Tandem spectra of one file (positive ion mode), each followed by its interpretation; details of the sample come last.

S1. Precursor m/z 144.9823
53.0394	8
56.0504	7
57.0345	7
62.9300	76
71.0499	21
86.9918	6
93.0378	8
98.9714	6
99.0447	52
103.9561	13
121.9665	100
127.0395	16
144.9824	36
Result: Likely inorganic or metal-containing ion. A better scan would help confirm this. It comes off at 12.5 min.

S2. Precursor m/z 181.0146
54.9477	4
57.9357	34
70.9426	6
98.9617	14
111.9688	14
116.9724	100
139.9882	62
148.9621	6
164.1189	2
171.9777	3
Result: Likely inorganic or metal-containing ion. It comes off at 12.5 min.

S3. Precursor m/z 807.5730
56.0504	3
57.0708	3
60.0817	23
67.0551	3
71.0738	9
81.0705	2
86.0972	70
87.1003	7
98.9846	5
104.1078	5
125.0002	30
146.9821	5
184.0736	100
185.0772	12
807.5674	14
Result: Likely the lipid PC 38:6 (C46H80NO8P, [M+H]+). The selected precursor is its M+1 isotope peak. It comes off at 12.5 min.

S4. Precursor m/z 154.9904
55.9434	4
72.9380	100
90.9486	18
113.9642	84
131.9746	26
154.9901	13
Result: Likely inorganic or metal-containing ion. It comes off at 12.5 min.

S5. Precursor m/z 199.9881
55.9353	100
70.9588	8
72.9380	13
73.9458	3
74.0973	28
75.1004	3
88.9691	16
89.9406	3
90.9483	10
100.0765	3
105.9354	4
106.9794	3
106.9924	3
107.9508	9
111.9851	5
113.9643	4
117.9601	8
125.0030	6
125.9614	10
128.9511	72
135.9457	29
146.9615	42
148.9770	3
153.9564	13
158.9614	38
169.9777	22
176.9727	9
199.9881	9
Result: Likely inorganic or metal-containing ion. It comes off at 12.5 min.

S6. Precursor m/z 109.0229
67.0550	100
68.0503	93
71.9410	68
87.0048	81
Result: Likely inorganic or metal-containing ion. A better scan would help confirm this. It comes off at 12.5 min.

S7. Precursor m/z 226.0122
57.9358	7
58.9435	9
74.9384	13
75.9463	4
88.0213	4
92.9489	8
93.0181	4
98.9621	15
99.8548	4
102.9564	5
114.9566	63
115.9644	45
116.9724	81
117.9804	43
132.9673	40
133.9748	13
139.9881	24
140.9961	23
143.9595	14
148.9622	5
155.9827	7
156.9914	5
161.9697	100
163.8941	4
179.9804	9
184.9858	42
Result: Likely inorganic or metal-containing ion. It comes off at 12.6 min.

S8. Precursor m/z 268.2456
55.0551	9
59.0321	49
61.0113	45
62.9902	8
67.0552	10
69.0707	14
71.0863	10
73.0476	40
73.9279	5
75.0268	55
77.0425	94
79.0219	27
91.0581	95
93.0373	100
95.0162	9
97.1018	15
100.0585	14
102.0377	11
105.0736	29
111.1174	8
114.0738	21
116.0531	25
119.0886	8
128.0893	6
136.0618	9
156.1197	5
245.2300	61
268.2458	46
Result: Low-mass fragments fit 67.0552 C5H7+, 55.0551 C4H7+. It comes off at 12.6 min.

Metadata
Organism or sample type: Mus musculus domesticus
MS platform: Q Exactive
Material: serum
Data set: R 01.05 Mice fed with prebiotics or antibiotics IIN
